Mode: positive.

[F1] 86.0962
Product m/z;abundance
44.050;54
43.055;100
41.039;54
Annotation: Ion C5H12N+, likely [M+H]+ of C5H11N; structure open. Elutes at 8.2 min.
Annotated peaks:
  41.039 C3H5+ loss of C2H7N
  43.055 C3H7+ loss of C2H5N
  44.050 C2H6N+ loss of C3H6
Possible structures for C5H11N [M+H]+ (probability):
  1-propylaziridine, CCCN1CC1: 5%
  3-methylbutan-1-imine, CC(C)CC=N: 5%
  pentan-2-imine, CCCC(C)=N: 4%
  something else: 86%

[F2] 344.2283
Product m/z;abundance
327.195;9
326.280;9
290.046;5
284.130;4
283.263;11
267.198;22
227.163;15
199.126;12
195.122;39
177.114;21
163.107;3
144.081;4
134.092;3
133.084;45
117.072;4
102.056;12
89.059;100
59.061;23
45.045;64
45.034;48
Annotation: Tentative composition C14H34NO8+. This spectrum alone may not be enough to confirm it. Elutes at 8.5 min.
Annotated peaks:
  45.034 C2H5O+
  89.059 C4H9O2+
  177.114 C11H15NO+•
  195.122 C8H19O5+
  227.163 C13H23O3+

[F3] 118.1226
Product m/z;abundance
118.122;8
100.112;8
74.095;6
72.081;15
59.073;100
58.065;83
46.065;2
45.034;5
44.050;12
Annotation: Likely N,N-Diethylethanolamine, CCN(CC)CCO (C6H15NO, [M+H]+). Likely class: Organonitrogen compounds. Elutes at 9.6 min.
Annotated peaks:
  44.050 C2H6N+ loss of C4H10O
  45.034 C2H5O+ loss of C4H11N
  58.065 C3H8N+ loss of C3H8O
  72.081 C4H10N+ loss of C2H6O
  74.095 C4H12N+ loss of C2H4O
  100.112 C6H14N+ loss of H2O
  118.122 C6H16NO+ (precursor)
Possible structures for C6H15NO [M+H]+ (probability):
  N,N-Diethylethanolamine, CCN(CC)CCO: 80%
  something else: 20%

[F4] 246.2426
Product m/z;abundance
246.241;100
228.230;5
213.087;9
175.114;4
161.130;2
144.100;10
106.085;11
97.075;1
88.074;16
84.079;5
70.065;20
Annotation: Tentative composition C14H32NO2+. This spectrum alone may not be enough to confirm it. Elutes at 10.6 min.

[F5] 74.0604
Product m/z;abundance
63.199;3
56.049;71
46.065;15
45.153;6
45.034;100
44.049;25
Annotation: Ion C3H8NO+, likely [M+H]+ of C3H7NO; structure open. Elutes at 14.1 min.
Annotated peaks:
  44.049 C2H6N+ loss of CH2O
  45.034 C2H5O+ loss of CH3N
  46.065 C2H8N+ loss of CO
  56.049 C3H6N+ loss of H2O

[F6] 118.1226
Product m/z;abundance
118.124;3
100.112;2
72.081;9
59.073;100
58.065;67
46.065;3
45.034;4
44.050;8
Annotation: Likely N,N-Diethylethanolamine, CCN(CC)CCO (C6H15NO, [M+H]+). Likely class: Organonitrogen compounds. Elutes at 14.2 min.
Annotated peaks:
  44.050 C2H6N+ loss of C4H10O
  58.065 C3H8N+ loss of C3H8O
  72.081 C4H10N+ loss of C2H6O
  118.124 C6H16NO+ (precursor)
Possible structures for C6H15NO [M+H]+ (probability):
  N,N-Diethylethanolamine, CCN(CC)CCO: 79%
  something else: 21%

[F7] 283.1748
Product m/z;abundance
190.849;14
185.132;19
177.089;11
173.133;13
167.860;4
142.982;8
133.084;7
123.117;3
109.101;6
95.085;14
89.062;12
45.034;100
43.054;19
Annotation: [M+H]+ of C12H26O7; best candidate, uncertain: Hexaethylene glycol, OCCOCCOCCOCCOCCOCCO. This spectrum alone may not be enough to confirm it. Elutes at 15.2 min.
Annotated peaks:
  43.054 C3H7+
  45.034 C2H5O+
  95.085 C7H11+
  109.101 C8H13+
Possible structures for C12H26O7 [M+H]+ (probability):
  Hexaethylene glycol, OCCOCCOCCOCCOCCOCCO: 58%
  something else: 42%

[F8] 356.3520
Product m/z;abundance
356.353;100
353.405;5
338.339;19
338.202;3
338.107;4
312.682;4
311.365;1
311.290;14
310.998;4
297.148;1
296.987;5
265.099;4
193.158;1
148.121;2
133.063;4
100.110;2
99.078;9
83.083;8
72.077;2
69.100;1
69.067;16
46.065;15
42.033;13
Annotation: Ion C22H46NO2+, likely [M+H]+ of C22H45NO2; structure open. Elutes at 19.6 min.

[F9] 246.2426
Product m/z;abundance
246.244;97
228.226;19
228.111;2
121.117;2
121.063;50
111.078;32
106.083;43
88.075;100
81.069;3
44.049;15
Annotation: Tentative composition C14H32NO2+. This spectrum alone may not be enough to confirm it. Elutes at 19.8 min.

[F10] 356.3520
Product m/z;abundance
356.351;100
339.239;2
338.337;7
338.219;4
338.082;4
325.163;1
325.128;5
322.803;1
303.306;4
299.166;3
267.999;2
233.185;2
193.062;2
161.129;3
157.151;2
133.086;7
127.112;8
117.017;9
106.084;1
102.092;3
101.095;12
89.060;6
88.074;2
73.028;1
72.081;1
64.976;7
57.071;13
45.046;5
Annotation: Ion formula C22H46NO2+; adduct and structure open. Elutes at 20.1 min.

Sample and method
Organism: Homo sapiens
Instrument: 6545 Q-TOF LC/MS
Dose: 2 uL injection
Study: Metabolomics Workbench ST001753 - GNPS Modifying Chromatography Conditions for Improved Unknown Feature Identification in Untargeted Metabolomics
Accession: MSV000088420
